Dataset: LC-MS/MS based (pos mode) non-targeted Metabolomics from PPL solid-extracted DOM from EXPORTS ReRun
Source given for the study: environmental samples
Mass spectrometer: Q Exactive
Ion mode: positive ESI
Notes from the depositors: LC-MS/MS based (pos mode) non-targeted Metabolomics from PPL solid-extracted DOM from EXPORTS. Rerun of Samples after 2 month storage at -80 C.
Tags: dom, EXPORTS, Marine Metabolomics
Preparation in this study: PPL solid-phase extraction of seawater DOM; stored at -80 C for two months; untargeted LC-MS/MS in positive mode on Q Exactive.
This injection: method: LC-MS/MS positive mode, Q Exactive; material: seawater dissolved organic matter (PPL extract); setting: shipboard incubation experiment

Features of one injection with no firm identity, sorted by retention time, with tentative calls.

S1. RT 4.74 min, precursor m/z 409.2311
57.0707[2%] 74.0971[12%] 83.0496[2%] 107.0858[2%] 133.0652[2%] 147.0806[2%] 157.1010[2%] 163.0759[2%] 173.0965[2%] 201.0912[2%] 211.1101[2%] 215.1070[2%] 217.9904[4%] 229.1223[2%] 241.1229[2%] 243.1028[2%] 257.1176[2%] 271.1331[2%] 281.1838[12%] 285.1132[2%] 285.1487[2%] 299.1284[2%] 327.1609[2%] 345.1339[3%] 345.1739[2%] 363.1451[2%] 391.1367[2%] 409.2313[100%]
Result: Likely formula C19H34N2O6 ([M+Na]+, ion C19H34N2NaO6+). This ion alone may not settle the call.
Annotated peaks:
- 57.0707: C4H9+
- 74.0971: C4H12N+
- 83.0496: C5H7O+
- 107.0858: C8H11+
- 133.0652: C9H9O+
- 147.0806: C10H11O+
- 157.1010: C12H13+
- 163.0759: C10H11O2+
- 173.0965: C12H13O+
- 201.0912: C13H13O2+
- 215.1070: C14H15O2+ (loss of C5H19N2NaO4)
- 241.1229: C16H17O2+ (loss of C3H17N2NaO4)
- 257.1176: C16H17O3+ (loss of C3H17N2NaO3)
- 271.1331: C17H19O3+ (loss of C2H15N2NaO3)
- 281.1838: C13H26N2NaO3+ (loss of C6H8O3)
- 285.1487: C18H21O3+ (loss of CH13N2NaO3)
- 409.2313: C19H34N2NaO6+ precursor

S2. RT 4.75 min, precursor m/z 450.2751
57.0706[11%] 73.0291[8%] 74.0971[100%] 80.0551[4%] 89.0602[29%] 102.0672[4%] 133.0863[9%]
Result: Ranked ion formulas (unconfirmed): C27H36N3O3+ (score 0.63, explains 56%). If right, neutral C27H35N3O3, [M+H]+. Assuming C27H36N3O3+: fragment formulas: 102.0672 C3H8N3O+, 74.0971 C4H12N+, 73.0291 C3H5O2+, 57.0706 C4H9+. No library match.

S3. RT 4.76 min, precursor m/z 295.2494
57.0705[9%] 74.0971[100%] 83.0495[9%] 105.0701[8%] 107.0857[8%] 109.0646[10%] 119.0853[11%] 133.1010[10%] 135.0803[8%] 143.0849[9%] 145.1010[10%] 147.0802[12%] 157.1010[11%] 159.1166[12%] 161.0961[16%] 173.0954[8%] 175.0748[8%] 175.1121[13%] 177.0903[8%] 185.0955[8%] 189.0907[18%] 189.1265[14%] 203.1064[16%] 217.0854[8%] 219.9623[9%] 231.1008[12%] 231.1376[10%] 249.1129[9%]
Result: Fragments with one fitting formula: 83.0495 C5H7O+, 74.0971 C4H12N+, 57.0705 C4H9+. Formula: undetermined. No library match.

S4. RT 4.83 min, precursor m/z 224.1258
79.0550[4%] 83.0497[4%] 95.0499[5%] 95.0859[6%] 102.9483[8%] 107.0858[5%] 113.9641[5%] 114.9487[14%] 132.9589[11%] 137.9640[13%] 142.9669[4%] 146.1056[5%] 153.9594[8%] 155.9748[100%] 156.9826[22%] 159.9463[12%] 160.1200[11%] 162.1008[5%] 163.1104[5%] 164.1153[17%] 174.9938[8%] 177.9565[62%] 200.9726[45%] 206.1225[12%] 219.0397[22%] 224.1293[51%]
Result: Fragments with one fitting formula: 95.0859 C7H11+. Formula: undetermined. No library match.

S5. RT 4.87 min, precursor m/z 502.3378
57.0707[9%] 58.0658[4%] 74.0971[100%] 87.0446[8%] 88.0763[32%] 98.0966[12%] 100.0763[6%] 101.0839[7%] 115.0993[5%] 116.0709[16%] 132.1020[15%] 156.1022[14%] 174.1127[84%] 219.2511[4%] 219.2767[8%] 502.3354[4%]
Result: Ranked ion formulas (unconfirmed): C26H48NO8+ (score 0.73, explains 81%). Assuming C26H48NO8+: peaks explained: 174.1127 C8H16NO3+, 156.1022 C8H14NO2+, 132.1020 C6H14NO2+, 116.0709 C5H10NO2+, 100.0763 C5H10NO+, 98.0966 C6H12N+, 88.0763 C4H10NO+, 87.0446 C4H7O2+, 74.0971 C4H12N+, 58.0658 C3H8N+, 57.0707 C4H9+. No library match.

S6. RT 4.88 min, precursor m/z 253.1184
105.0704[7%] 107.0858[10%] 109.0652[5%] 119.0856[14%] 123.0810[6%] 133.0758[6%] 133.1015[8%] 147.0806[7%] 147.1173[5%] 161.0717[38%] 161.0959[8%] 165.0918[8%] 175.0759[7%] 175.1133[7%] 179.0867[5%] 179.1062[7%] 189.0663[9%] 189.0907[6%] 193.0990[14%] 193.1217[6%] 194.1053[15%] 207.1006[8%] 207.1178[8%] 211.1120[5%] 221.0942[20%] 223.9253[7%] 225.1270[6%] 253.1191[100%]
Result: Likely formula C12H16N2O4 ([M+H]+, ion C12H17N2O4+). This scan alone may not settle the call.
Annotated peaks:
- 105.0704: C8H9+ (loss of C4H8N2O4)
- 107.0858: C8H11+ (loss of C4H6N2O4)
- 109.0652: C7H9O+ (loss of C5H8N2O3)
- 119.0856: C9H11+ (loss of C3H6N2O4)
- 123.0810: C8H11O+ (loss of C4H6N2O3)
- 133.0758: C8H9N2+ (loss of C4H8O4)
- 133.1015: C10H13+ (loss of C2H4N2O4)
- 147.0806: C10H11O+ (loss of C2H6N2O3)
- 147.1173: C11H15+ (loss of CH2N2O4)
- 161.0717: C9H9N2O+ (loss of C3H8O3)
- 161.0959: C11H13O+ (loss of CH4N2O3)
- 165.0918: C10H13O2+ (loss of C2H4N2O2)
- 175.0759: C11H11O2+ (loss of CH6N2O2)
- 189.0663: C10H9N2O2+ (loss of C2H8O2)
- 194.1053: C10H14N2O2+•
- 253.1191: C12H17N2O4+ precursor
Chance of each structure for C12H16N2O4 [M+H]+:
- methyl 3-[5-(3-methoxy-3-oxopropyl)pyrazin-2-yl]propanoate, COC(=O)CCc1cnc(CCC(=O)OC)cn1: 0.10
- other: 0.90

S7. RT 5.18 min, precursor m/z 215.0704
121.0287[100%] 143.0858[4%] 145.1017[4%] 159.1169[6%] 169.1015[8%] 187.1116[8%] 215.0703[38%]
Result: Likely formula C13H10O3 ([M+H]+, ion C13H11O3+). This scan alone may not settle the call.
Annotated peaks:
- 121.0287: C7H5O2+ (loss of C6H6O)
- 143.0858: C11H11+ (loss of C2O3)
- 215.0703: C13H11O3+ precursor
Chance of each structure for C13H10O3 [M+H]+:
- Phenyl salicylate, O=C(Oc1ccccc1)c1ccccc1O: 0.13
- 4,4'-Dihydroxybenzophenone, O=C(c1ccc(O)cc1)c1ccc(O)cc1: 0.04
- other: 0.83

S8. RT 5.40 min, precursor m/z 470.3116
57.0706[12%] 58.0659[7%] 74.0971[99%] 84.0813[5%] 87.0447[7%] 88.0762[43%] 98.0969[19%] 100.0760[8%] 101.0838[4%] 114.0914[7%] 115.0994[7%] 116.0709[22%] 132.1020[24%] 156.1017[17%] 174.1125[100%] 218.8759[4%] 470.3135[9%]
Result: Tentatively CCC1OC(=O)C(C)C(OC2OC(C)C(O)C(N(C)C)C2O)C(C)CC(C)C(=O)C=CC1C (C25H43NO7, [M+H]+).
Annotated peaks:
- 57.0706: C4H9+
- 58.0659: C3H8N+
- 74.0971: C4H12N+
- 84.0813: C5H10N+
- 87.0447: C4H7O2+
- 88.0762: C4H10NO+
- 98.0969: C6H12N+
- 100.0760: C5H10NO+
- 114.0914: C6H12NO+
- 116.0709: C5H10NO2+
- 132.1020: C6H14NO2+
- 156.1017: C8H14NO2+
- 174.1125: C8H16NO3+
- 470.3135: C25H44NO7+ precursor
Chance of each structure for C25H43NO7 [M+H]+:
- CCC1OC(=O)C(C)C(OC2OC(C)C(O)C(N(C)C)C2O)C(C)CC(C)C(=O)C=CC1C: 0.52
- other: 0.48

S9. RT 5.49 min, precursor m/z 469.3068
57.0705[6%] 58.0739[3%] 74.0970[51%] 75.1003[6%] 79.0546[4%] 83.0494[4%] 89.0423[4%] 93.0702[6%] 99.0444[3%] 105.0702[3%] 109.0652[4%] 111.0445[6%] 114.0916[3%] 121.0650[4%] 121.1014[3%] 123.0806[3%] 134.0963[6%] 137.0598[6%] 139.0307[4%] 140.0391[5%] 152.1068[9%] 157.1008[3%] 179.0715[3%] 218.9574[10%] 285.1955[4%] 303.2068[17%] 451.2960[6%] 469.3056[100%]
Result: Ion formula probably C28H41N2O4+.
Annotated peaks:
- 57.0705: C4H9+
- 74.0970: C4H12N+
- 79.0546: C6H7+
- 83.0494: C5H7O+
- 93.0702: C7H9+
- 99.0444: C5H7O2+
- 105.0702: C8H9+
- 109.0652: C7H9O+
- 111.0445: C6H7O2+
- 114.0916: C6H12NO+
- 121.0650: C8H9O+
- 121.1014: C9H13+
- 123.0806: C8H11O+
- 134.0963: C9H12N+
- 137.0598: C8H9O2+
- 152.1068: C9H14NO+
- 157.1008: C12H13+
- 179.0715: C10H11O3+
- 303.2068: C18H27N2O2+ (loss of C10H14O2)
- 451.2960: C28H39N2O3+ (loss of H2O)
- 469.3056: C28H41N2O4+ precursor

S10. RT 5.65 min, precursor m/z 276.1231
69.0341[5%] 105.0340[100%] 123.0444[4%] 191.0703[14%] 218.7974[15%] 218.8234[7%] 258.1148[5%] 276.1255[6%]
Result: Ion formula probably C15H18NO4+. This ion alone may not settle the call.
Annotated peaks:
- 69.0341: C4H5O+
- 105.0340: C7H5O+ (loss of C8H13NO3)
- 123.0444: C7H7O2+ (loss of C8H11NO2)
- 191.0703: C11H11O3+ (loss of C4H7NO)
- 276.1255: C15H18NO4+ precursor

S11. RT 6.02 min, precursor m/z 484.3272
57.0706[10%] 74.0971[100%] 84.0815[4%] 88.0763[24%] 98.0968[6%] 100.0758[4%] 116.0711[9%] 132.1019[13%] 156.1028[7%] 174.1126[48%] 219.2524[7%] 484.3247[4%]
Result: Ion formula probably C26H46NO7+.
Annotated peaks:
- 57.0706: C4H9+
- 74.0971: C4H12N+
- 84.0815: C5H10N+
- 88.0763: C4H10NO+
- 98.0968: C6H12N+
- 100.0758: C5H10NO+
- 116.0711: C5H10NO2+
- 132.1019: C6H14NO2+
- 156.1028: C8H14NO2+
- 174.1126: C8H16NO3+
- 484.3247: C26H46NO7+ precursor

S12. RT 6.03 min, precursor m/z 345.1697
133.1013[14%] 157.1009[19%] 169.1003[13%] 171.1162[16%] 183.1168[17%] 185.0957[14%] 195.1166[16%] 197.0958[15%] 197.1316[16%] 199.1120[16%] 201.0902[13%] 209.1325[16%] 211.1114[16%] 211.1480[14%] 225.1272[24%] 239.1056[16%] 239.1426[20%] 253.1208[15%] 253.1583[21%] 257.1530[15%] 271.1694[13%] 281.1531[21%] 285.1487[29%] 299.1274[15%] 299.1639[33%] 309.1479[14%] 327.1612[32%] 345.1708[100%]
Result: Composition C20H25O5+; not identified further.
Annotated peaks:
- 133.1013: C10H13+
- 157.1009: C12H13+ (loss of C8H12O5)
- 183.1168: C14H15+ (loss of C6H10O5)
- 185.0957: C13H13O+ (loss of C7H12O4)
- 195.1166: C15H15+ (loss of C5H10O5)
- 197.0958: C14H13O+ (loss of C6H12O4)
- 199.1120: C14H15O+ (loss of C6H10O4)
- 209.1325: C16H17+ (loss of C4H8O5)
- 211.1114: C15H15O+ (loss of C5H10O4)
- 211.1480: C16H19+ (loss of C4H6O5)
- 225.1272: C16H17O+ (loss of C4H8O4)
- 271.1694: C18H23O2+ (loss of C2H2O3)
- 285.1487: C18H21O3+ (loss of C2H4O2)
- 345.1708: C20H25O5+ precursor

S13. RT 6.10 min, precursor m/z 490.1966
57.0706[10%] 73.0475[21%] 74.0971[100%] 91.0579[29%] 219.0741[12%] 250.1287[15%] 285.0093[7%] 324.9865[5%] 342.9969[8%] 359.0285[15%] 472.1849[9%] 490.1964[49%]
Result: Fragments with one fitting formula: 74.0971 C4H12N+. Formula: undetermined. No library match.

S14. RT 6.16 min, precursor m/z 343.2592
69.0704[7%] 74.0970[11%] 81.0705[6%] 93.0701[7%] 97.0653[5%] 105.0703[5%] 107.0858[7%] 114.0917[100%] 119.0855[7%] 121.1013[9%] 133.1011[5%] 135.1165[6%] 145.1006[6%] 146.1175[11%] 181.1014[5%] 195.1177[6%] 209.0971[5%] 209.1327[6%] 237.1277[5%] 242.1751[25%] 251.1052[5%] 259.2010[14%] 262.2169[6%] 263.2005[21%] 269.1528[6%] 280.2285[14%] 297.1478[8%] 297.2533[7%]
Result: Likely formula C18H34N2O4 ([M+H]+, ion C18H35N2O4+).
Annotated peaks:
- 69.0704: C5H9+
- 74.0970: C4H12N+
- 81.0705: C6H9+
- 93.0701: C7H9+
- 97.0653: C6H9O+
- 105.0703: C8H9+
- 107.0858: C8H11+
- 114.0917: C6H12NO+
- 119.0855: C9H11+
- 121.1013: C9H13+
- 133.1011: C10H13+
- 135.1165: C10H15+
- 146.1175: C7H16NO2+ (loss of C11H19NO2)
- 181.1014: C14H13+ (loss of C4H22N2O4)
- 242.1751: C13H24NO3+ (loss of C5H11NO)
- 262.2169: C17H28NO+ (loss of CH7NO3)
- 263.2005: C17H27O2+ (loss of CH8N2O2)
- 280.2285: C17H30NO2+ (loss of CH5NO2)
Chance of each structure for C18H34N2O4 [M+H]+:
- CC(=O)NCCCCNC(=O)CCCCCCCCCCC(=O)O (in silico): 0.08
- CCCCCC(=O)NCCCCCC(=O)NCCCCCC(=O)O (in silico): 0.03
- other: 0.89

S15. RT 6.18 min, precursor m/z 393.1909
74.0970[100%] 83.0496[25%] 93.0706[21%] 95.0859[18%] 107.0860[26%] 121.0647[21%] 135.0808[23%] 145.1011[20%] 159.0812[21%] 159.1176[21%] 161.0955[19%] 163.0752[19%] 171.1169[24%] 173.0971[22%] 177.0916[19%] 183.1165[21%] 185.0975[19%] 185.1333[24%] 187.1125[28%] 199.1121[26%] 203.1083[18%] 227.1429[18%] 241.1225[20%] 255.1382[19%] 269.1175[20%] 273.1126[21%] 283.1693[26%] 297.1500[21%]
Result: Ion formula probably C21H29O7+.
Annotated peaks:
- 83.0496: C5H7O+
- 93.0706: C7H9+
- 95.0859: C7H11+
- 107.0860: C8H11+
- 121.0647: C8H9O+
- 135.0808: C9H11O+
- 145.1011: C11H13+
- 159.0812: C11H11O+
- 159.1176: C12H15+
- 163.0752: C10H11O2+
- 171.1169: C13H15+
- 173.0971: C12H13O+
- 177.0916: C11H13O2+
- 183.1165: C14H15+
- 185.0975: C13H13O+
- 185.1333: C14H17+
- 187.1125: C13H15O+
- 199.1121: C14H15O+ (loss of C7H14O6)
- 203.1083: C13H15O2+ (loss of C8H14O5)
- 227.1429: C16H19O+ (loss of C5H10O6)
- 241.1225: C16H17O2+ (loss of C5H12O5)
- 255.1382: C17H19O2+ (loss of C4H10O5)
- 273.1126: C16H17O4+ (loss of C5H12O3)
- 283.1693: C19H23O2+ (loss of C2H6O5)
- 297.1500: C19H21O3+ (loss of C2H8O4)

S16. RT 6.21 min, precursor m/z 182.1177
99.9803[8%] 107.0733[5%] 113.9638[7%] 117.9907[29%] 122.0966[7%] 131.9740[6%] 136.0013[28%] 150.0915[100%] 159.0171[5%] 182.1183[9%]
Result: Likely formula C10H15NO2 ([M+H]+, ion C10H16NO2+).
Annotated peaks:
- 122.0966: C8H12N+ (loss of C2H4O2)
- 150.0915: C9H12NO+ (loss of CH4O)
- 182.1183: C10H16NO2+ precursor

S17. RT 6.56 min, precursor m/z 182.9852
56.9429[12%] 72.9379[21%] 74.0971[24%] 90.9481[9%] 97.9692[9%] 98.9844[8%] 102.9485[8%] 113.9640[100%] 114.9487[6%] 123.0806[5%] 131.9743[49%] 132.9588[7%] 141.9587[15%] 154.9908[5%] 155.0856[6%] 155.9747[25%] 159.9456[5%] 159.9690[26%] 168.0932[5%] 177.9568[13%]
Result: Reads as inorganic or metal-containing ion.

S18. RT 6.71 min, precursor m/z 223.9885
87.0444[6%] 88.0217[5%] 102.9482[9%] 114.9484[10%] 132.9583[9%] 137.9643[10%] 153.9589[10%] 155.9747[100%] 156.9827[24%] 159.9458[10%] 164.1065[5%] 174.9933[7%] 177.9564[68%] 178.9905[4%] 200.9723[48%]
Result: Reads as inorganic or metal-containing ion.

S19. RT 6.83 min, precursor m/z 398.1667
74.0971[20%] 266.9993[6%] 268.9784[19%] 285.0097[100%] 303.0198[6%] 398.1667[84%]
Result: Reads as siloxane background ion.
